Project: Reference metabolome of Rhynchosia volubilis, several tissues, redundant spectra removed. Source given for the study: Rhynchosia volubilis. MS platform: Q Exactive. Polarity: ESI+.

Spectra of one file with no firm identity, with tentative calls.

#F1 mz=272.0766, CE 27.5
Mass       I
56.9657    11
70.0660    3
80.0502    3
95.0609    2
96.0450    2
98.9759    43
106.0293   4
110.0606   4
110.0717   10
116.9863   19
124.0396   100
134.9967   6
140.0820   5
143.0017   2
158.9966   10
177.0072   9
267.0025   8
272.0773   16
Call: Low-mass fragments fit 140.0820 C6H10N3O+, 124.0396 C6H6NO2+, 110.0717 C5H8N3+.

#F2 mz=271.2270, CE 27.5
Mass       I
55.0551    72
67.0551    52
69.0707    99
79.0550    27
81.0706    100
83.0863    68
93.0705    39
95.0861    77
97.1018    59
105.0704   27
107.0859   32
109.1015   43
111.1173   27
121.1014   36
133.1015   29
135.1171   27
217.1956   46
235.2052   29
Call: The ion is C16H31O3+. Confidence 1.00.
Peaks:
55.0551 C4H7+
67.0551 C5H7+
69.0707 C5H9+
79.0550 C6H7+ loss of C10H24O3
81.0706 C6H9+ loss of C10H22O3
83.0863 C6H11+ loss of C10H20O3
93.0705 C7H9+ loss of C9H22O3
95.0861 C7H11+ loss of C9H20O3
97.1018 C7H13+ loss of C9H18O3
105.0704 C8H9+ loss of C8H22O3
107.0859 C8H11+ loss of C8H20O3
109.1015 C8H13+ loss of C8H18O3
111.1173 C8H15+ loss of C8H16O3
121.1014 C9H13+ loss of C7H18O3
133.1015 C10H13+ loss of C6H18O3
135.1171 C10H15+ loss of C6H16O3
217.1956 C16H25+ loss of 3 H2O
235.2052 C16H27O+ loss of 2 H2O

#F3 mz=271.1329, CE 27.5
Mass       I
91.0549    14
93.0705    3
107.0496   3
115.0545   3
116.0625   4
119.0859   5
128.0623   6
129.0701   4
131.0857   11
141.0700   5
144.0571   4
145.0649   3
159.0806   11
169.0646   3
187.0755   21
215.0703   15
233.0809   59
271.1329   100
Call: Tentative composition C17H19O3+. Confidence 0.78.
Peaks:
91.0549 C7H7+ loss of C10H12O3
93.0705 C7H9+ loss of C10H10O3
107.0496 C7H7O+ loss of C10H12O2
115.0545 C9H7+ loss of C8H12O3
119.0859 C9H11+ loss of C8H8O3
128.0623 C10H8+•
129.0701 C10H9+ loss of C7H10O3
131.0857 C10H11+ loss of C7H8O3
141.0700 C11H9+ loss of C6H10O3
145.0649 C10H9O+ loss of C7H10O2
159.0806 C11H11O+ loss of C6H8O2
169.0646 C12H9O+ loss of C5H10O2
187.0755 C12H11O2+ loss of C5H8O
215.0703 C13H11O3+ loss of C4H8
271.1329 precursor

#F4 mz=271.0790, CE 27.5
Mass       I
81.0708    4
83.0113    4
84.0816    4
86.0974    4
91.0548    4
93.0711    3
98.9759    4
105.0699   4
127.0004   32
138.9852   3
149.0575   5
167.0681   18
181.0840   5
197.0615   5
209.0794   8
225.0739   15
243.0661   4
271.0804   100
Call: Neutral losses: CH2O2 to 225.0739. Low-mass fragments fit 105.0699 C8H9+, 91.0548 C7H7+.

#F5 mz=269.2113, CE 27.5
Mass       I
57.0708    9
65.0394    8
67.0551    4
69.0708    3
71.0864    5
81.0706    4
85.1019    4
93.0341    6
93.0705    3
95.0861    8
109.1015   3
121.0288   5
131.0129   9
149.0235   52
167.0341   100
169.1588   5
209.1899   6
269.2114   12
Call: Tentative composition C16H29O3+. Some main peaks are unassigned, so the spectrum may be mixed.

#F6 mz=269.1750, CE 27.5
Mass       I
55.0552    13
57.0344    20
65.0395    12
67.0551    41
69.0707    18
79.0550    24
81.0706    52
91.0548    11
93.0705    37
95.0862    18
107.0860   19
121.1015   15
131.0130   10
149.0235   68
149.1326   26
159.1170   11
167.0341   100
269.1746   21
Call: The ion is C15H25O4+. Confidence 1.00.
Peaks:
55.0552 C4H7+
57.0344 C3H5O+
65.0395 C5H5+
67.0551 C5H7+
69.0707 C5H9+
79.0550 C6H7+ loss of C9H18O4
81.0706 C6H9+ loss of C9H16O4
91.0548 C7H7+ loss of C8H18O4
93.0705 C7H9+ loss of C8H16O4
95.0862 C7H11+ loss of C8H14O4
107.0860 C8H11+ loss of C7H14O4
121.1015 C9H13+ loss of C6H12O4
149.1326 C11H17+ loss of C4H8O4
159.1170 C12H15+ loss of C3H10O4
269.1746 precursor

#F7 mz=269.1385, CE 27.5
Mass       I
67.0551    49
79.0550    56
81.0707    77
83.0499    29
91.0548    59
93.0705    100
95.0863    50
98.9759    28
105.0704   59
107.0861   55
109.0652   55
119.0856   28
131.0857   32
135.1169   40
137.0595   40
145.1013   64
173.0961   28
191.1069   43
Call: Likely formula C14H20O5 ([M+H]+, ion C14H21O5+). Confidence 0.85.
Peaks:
67.0551 C5H7+
79.0550 C6H7+ loss of C8H14O5
81.0707 C6H9+ loss of C8H12O5
83.0499 C5H7O+ loss of C9H14O4
91.0548 C7H7+ loss of C7H14O5
93.0705 C7H9+ loss of C7H12O5
95.0863 C7H11+ loss of C7H10O5
105.0704 C8H9+ loss of C6H12O5
107.0861 C8H11+ loss of C6H10O5
109.0652 C7H9O+ loss of C7H12O4
119.0856 C9H11+ loss of C5H10O5
131.0857 C10H11+ loss of C4H10O5
135.1169 C10H15+ loss of C4H6O5
137.0595 C8H9O2+ loss of C6H12O3
145.1013 C11H13+ loss of C3H8O5
173.0961 C12H13O+ loss of C2H8O4
191.1069 C12H15O2+ loss of C2H6O3

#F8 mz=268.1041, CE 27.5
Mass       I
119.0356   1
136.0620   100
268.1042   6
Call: [M+H]+ of C10H13N5O4, probably Adenosine, Nc1ncnc2c1ncn2C1OC(CO)C(O)C1O. Confidence 0.84.
Ranked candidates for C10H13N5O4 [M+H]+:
Adenosine, Nc1ncnc2c1ncn2C1OC(CO)C(O)C1O, p=84%
not listed, p=16%
Peaks:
136.0620 C5H6N5+ protonated adenine
268.1042 precursor

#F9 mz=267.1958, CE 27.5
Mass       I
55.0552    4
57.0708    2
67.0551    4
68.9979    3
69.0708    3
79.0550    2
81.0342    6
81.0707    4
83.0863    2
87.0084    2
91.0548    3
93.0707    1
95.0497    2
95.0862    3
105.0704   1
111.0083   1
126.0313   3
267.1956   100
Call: Tentatively 4-hydroxy-6-undecylpyran-2-one, CCCCCCCCCCCc1cc(O)cc(=O)o1 or a related isomer (C16H26O3, [M+H]+). Confidence 0.51.
Ranked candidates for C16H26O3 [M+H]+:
4-hydroxy-6-undecylpyran-2-one, CCCCCCCCCCCc1cc(O)cc(=O)o1, p=35%
4-hydroxy-6-(2-methyldecyl)-pyran-2-one, CCCCCCCCC(C)Cc1cc(O)cc(=O)o1, p=4%
not listed, p=61%
Peaks:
55.0552 C4H7+
57.0708 C4H9+
67.0551 C5H7+
68.9979 C3HO2+ loss of C13H26O
69.0708 C5H9+ loss of C11H18O3
79.0550 C6H7+ loss of C10H20O3
81.0342 C5H5O+ loss of C11H22O2
81.0707 C6H9+ loss of C10H18O3
83.0863 C6H11+ loss of C10H16O3
87.0084 C3H3O3+ loss of C13H24
91.0548 C7H7+ loss of C9H20O3
93.0707 C7H9+ loss of C9H18O3
95.0497 C6H7O+ loss of C10H20O2
95.0862 C7H11+ loss of C9H16O3
105.0704 C8H9+ loss of C8H18O3
111.0083 C5H3O3+ loss of C11H24
126.0313 C6H6O3+•
267.1956 precursor

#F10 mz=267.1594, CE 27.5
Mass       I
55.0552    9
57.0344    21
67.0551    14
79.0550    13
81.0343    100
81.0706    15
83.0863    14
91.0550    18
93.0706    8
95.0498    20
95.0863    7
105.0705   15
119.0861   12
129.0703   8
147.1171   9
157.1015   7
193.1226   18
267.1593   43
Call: Likely formula C15H22O4 ([M+H]+, ion C15H23O4+). Confidence 0.75.
Ranked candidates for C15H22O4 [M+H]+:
O=C(CCCCCCCc1ccco1)OCC1CO1 (in silico), p=14%
not listed, p=86%
Peaks:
55.0552 C4H7+
57.0344 C3H5O+
67.0551 C5H7+
79.0550 C6H7+ loss of C9H16O4
81.0343 C5H5O+ loss of C10H18O3
81.0706 C6H9+ loss of C9H14O4
83.0863 C6H11+ loss of C9H12O4
91.0550 C7H7+ loss of C8H16O4
93.0706 C7H9+ loss of C8H14O4
95.0498 C6H7O+ loss of C9H16O3
95.0863 C7H11+ loss of C8H12O4
105.0705 C8H9+ loss of C7H14O4
119.0861 C9H11+ loss of C6H12O4
129.0703 C10H9+ loss of C5H14O4
147.1171 C11H15+ loss of C4H8O4
157.1015 C12H13+ loss of C3H10O4
193.1226 C12H17O2+ loss of C3H6O2
267.1593 precursor

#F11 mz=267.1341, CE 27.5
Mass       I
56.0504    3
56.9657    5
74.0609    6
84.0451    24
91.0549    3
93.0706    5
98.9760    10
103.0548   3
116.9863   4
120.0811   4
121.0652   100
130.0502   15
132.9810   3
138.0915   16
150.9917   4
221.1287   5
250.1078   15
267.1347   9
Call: Tentatively gamma-glutamyltyramine, NC(CCC(=O)NCCc1ccc(O)cc1)C(=O)O (C13H18N2O4, [M+H]+). Likely class: Carboxylic acids and derivatives. Confidence 0.69.
Ranked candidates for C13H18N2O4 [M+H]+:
gamma-glutamyltyramine, NC(CCC(=O)NCCc1ccc(O)cc1)C(=O)O, p=69%
NC(=O)CCC(NCCc1ccc(O)cc1)C(=O)O, p=3%
not listed, p=28%
Peaks:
74.0609 C3H8NO+ loss of C10H11NO3
84.0451 C4H6NO+ loss of C9H13NO3
93.0706 C7H9+ loss of C6H10N2O4
121.0652 C8H9O+ loss of C5H10N2O3
130.0502 C5H8NO3+ loss of C8H11NO
138.0915 C8H12NO+ loss of C5H7NO3
221.1287 C12H17N2O2+ loss of CH2O2
250.1078 C13H16NO4+ loss of NH3
267.1347 precursor

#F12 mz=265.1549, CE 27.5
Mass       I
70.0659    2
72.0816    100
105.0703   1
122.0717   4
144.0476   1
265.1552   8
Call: Tentative composition C14H21N2O3+. Confidence 0.83.
Ranked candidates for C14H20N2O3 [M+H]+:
Valylphenylalanine, CC(C)C(N)C(=O)NC(Cc1ccccc1)C(=O)O, p=26%
not listed, p=74%
Peaks:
72.0816 C4H10N+ loss of C10H11NO3
265.1552 precursor

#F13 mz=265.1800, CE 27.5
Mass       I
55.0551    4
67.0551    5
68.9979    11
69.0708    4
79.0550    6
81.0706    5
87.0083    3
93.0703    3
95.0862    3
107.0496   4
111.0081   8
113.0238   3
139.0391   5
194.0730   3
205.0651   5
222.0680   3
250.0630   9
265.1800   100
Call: [M+H]+ of C16H24O3; probably 4-hydroxy-6-[(E)-undec-1-enyl]pyran-2-one, CCCCCCCCCC=Cc1cc(O)cc(=O)o1 or a near isomer. Confidence 0.70.
Ranked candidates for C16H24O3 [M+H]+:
4-hydroxy-6-[(E)-undec-1-enyl]pyran-2-one, CCCCCCCCCC=Cc1cc(O)cc(=O)o1, p=70%
not listed, p=30%
Peaks:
55.0551 C4H7+
67.0551 C5H7+ loss of C11H18O3
68.9979 C3HO2+ loss of C13H24O
69.0708 C5H9+ loss of C11H16O3
79.0550 C6H7+ loss of C10H18O3
81.0706 C6H9+ loss of C10H16O3
87.0083 C3H3O3+ loss of C13H22
93.0703 C7H9+ loss of C9H16O3
95.0862 C7H11+ loss of C9H14O3
107.0496 C7H7O+ loss of C9H18O2
111.0081 C5H3O3+ loss of C11H22
113.0238 C5H5O3+ loss of C11H20
139.0391 C7H7O3+ loss of C9H18
265.1800 precursor

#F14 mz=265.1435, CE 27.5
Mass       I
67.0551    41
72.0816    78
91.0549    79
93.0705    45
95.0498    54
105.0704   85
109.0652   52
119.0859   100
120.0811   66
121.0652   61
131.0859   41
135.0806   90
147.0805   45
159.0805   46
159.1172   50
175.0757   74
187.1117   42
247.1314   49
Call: Neutral losses: C6H10O4 to 119.0859. Low-mass fragments fit 159.1172 C12H15+, 135.0806 C9H11O+, 131.0859 C10H11+, 121.0652 C8H9O+, 120.0811 C8H10N+, 119.0859 C9H11+, 109.0652 C7H9O+, 105.0704 C8H9+, 95.0498 C6H7O+.

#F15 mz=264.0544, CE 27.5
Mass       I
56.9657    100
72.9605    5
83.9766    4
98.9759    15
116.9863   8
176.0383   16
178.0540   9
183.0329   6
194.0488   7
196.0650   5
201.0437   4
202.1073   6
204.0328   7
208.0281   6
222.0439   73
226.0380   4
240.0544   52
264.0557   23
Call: Likely calcium adduct ion: CaC11H14NO4+. Confidence 0.88.

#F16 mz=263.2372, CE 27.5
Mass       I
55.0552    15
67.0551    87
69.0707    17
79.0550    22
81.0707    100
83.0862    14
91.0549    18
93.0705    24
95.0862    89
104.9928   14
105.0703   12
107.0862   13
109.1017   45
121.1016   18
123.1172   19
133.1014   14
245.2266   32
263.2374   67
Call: The ion is C18H31O+. Confidence 1.00.
Peaks:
55.0552 C4H7+
67.0551 C5H7+ loss of C13H24O
69.0707 C5H9+ loss of C13H22O
79.0550 C6H7+ loss of C12H24O
81.0707 C6H9+ loss of C12H22O
83.0862 C6H11+ loss of C12H20O
91.0549 C7H7+ loss of C11H24O
93.0705 C7H9+ loss of C11H22O
95.0862 C7H11+ loss of C11H20O
105.0703 C8H9+ loss of C10H22O
107.0862 C8H11+ loss of C10H20O
109.1017 C8H13+ loss of C10H18O
121.1016 C9H13+ loss of C9H18O
123.1172 C9H15+ loss of C9H16O
133.1014 C10H13+ loss of C8H18O
245.2266 C18H29+ loss of H2O
263.2374 precursor

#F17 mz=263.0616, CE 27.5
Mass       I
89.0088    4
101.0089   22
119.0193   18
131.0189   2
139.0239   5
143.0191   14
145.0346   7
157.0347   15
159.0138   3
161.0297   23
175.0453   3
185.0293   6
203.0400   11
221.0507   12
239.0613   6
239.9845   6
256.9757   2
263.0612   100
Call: Neutral losses: C2H2O to 221.0507, C2H4O2 to 203.0400, C5H8O4 to 131.0189, C6H10O5 to 101.0089.

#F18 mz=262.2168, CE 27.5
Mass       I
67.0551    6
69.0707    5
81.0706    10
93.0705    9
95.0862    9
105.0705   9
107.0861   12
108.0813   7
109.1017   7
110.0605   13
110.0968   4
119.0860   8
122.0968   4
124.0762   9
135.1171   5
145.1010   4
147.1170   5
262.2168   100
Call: Low-mass fragments fit 147.1170 C11H15+, 145.1010 C11H13+, 135.1171 C10H15+, 124.0762 C7H10NO+, 122.0968 C8H12N+, 119.0860 C9H11+, 110.0968 C7H12N+, 110.0605 C6H8NO+, 109.1017 C8H13+, 108.0813 C7H10N+, 107.0861 C8H11+, 105.0705 C8H9+, 93.0705 C7H9+.

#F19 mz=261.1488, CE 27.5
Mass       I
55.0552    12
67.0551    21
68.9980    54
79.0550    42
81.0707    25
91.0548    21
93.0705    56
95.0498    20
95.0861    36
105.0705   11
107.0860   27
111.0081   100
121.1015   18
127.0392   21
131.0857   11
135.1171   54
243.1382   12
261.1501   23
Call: Likely formula C16H20O3 ([M+H]+, ion C16H21O3+). Confidence 0.84.
Ranked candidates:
CC=CC=CCCCCC=Cc1cc(O)cc(=O)o1 as [M+H]+ (in silico), p=19%
4-hydroxy-6-(2-oxoundec-10-en-1-yl)pyran-2-one, C=CCCCCCCCC(=O)Cc1cc(O)cc(=O)o1 as [M+H-H2O]+, p=6%
CC1C=CC2CCCCC2C1c1cc(O)cc(=O)o1 as [M+H]+, p=5%
not listed, p=70%
Peaks:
55.0552 C4H7+
67.0551 C5H7+ loss of C11H14O3
68.9980 C3HO2+ loss of C13H20O
79.0550 C6H7+ loss of C10H14O3
81.0707 C6H9+ loss of C10H12O3
91.0548 C7H7+ loss of C9H14O3
93.0705 C7H9+ loss of C9H12O3
95.0498 C6H7O+ loss of C10H14O2
95.0861 C7H11+ loss of C9H10O3
105.0705 C8H9+ loss of C8H12O3
107.0860 C8H11+ loss of C8H10O3
111.0081 C5H3O3+ loss of C11H18
121.1015 C9H13+ loss of C7H8O3
127.0392 C6H7O3+ loss of C10H14
131.0857 C10H11+ loss of C6H10O3
135.1171 C10H15+ loss of C6H6O3
243.1382 C16H19O2+ loss of H2O
261.1501 precursor

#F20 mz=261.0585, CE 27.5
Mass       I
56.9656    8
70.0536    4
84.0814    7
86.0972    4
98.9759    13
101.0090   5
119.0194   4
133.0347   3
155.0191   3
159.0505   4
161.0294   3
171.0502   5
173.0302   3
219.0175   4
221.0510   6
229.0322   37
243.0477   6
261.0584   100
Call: Neutral losses: H2O to 243.0477, CH4O to 229.0322.

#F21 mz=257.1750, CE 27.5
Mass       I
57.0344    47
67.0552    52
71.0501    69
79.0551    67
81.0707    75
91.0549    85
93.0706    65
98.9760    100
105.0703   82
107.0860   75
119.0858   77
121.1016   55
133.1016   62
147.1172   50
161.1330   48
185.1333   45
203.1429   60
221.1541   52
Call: Tentative composition C14H25O4+. Confidence 0.83.
Peaks:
57.0344 C3H5O+
67.0552 C5H7+ loss of C9H18O4
71.0501 C4H7O+ loss of C10H18O3
79.0551 C6H7+ loss of C8H18O4
81.0707 C6H9+ loss of C8H16O4
91.0549 C7H7+ loss of C7H18O4
93.0706 C7H9+ loss of C7H16O4
105.0703 C8H9+ loss of C6H16O4
107.0860 C8H11+ loss of C6H14O4
119.0858 C9H11+ loss of C5H14O4
121.1016 C9H13+ loss of C5H12O4
133.1016 C10H13+ loss of C4H12O4
147.1172 C11H15+ loss of C3H10O4
161.1330 C12H17+ loss of C2H8O4
185.1333 C14H17+ loss of H8O4
203.1429 C14H19O+ loss of 3 H2O
221.1541 C14H21O2+ loss of 2 H2O

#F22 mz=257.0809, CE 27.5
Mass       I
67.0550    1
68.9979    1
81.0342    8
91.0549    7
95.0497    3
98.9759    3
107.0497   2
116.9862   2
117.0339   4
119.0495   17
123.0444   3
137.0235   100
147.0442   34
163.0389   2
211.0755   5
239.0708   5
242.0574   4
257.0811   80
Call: [M+H]+ of C15H12O4; probably isoliquiritigenin, O=C(C=Cc1ccc(O)cc1)c1ccc(O)cc1O or a near isomer. Confidence 0.87.
Ranked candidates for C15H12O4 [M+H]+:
isoliquiritigenin, O=C(C=Cc1ccc(O)cc1)c1ccc(O)cc1O, p=42%
Liquiritigenin, O=C1CC(c2ccc(O)cc2)Oc2cc(O)ccc21, p=12%
not listed, p=46%
Peaks:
81.0342 C5H5O+ loss of C10H8O3
91.0549 C7H7+ loss of C8H6O4
119.0495 C8H7O+ loss of C7H6O3
137.0235 C7H5O3+ loss of C8H8O
147.0442 C9H7O2+ loss of C6H6O2
211.0755 C14H11O2+ loss of CH2O2
239.0708 C15H11O3+ loss of H2O
257.0811 precursor

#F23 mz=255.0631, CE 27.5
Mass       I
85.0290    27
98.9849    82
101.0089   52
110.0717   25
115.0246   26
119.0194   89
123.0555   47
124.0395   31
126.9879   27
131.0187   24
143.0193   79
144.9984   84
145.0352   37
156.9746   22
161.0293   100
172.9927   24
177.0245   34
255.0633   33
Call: Low-mass fragments fit 124.0395 C6H6NO2+, 123.0555 C6H7N2O+, 110.0717 C5H8N3+, 85.0290 C4H5O2+.

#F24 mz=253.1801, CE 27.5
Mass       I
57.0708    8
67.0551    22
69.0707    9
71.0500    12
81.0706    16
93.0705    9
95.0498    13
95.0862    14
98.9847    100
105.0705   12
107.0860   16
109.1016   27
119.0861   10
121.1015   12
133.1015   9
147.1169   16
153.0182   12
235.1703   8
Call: The ion is C15H25O3+. Confidence 1.00.
Peaks:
57.0708 C4H9+ loss of C11H16O3
67.0551 C5H7+ loss of C10H18O3
69.0707 C5H9+ loss of C10H16O3
71.0500 C4H7O+ loss of C11H18O2
81.0706 C6H9+ loss of C9H16O3
93.0705 C7H9+ loss of C8H16O3
95.0498 C6H7O+ loss of C9H18O2
95.0862 C7H11+ loss of C8H14O3
105.0705 C8H9+ loss of C7H16O3
107.0860 C8H11+ loss of C7H14O3
109.1016 C8H13+ loss of C7H12O3
119.0861 C9H11+ loss of C6H14O3
121.1015 C9H13+ loss of C6H12O3
133.1015 C10H13+ loss of C5H12O3
147.1169 C11H15+ loss of C4H10O3
235.1703 C15H23O2+ loss of H2O

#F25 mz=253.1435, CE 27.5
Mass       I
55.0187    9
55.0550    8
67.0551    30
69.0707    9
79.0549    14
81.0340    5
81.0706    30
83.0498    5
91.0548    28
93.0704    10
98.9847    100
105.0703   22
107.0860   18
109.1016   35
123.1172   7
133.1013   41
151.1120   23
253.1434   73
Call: The ion is C14H21O4+. Confidence 0.99.
Peaks:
55.0187 C3H3O+ loss of C11H18O3
55.0550 C4H7+ loss of C10H14O4
67.0551 C5H7+ loss of C9H14O4
69.0707 C5H9+ loss of C9H12O4
79.0549 C6H7+ loss of C8H14O4
81.0340 C5H5O+ loss of C9H16O3
81.0706 C6H9+ loss of C8H12O4
83.0498 C5H7O+ loss of C9H14O3
91.0548 C7H7+ loss of C7H14O4
93.0704 C7H9+ loss of C7H12O4
105.0703 C8H9+ loss of C6H12O4
107.0860 C8H11+ loss of C6H10O4
109.1016 C8H13+ loss of C6H8O4
123.1172 C9H15+ loss of C5H6O4
133.1013 C10H13+ loss of C4H8O4
151.1120 C10H15O+ loss of C4H6O3
253.1434 precursor
